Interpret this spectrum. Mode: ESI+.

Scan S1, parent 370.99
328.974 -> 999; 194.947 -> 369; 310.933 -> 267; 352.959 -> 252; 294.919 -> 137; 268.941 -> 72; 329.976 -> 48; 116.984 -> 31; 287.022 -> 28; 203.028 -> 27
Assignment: Likely inorganic or metal-containing ion. (p = 0.65). RT 63.2 min.

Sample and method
Species named by the depositors: Uncultured marine microbial community
Acquired on: LTQ
Study design: Intact polar lipids were extracted from marine particulate organic matter collected in the water column of a Pacific Ocean trench region. Runs are labelled by sampling depth and ionization mode.
Method: positive ionization, LTQ
Setting: water column depth 140 m
Material: marine particulate organic matter
Extract: intact polar lipids
Study: Intact Polar Lipids from Marine Particulate Org Surface
MassIVE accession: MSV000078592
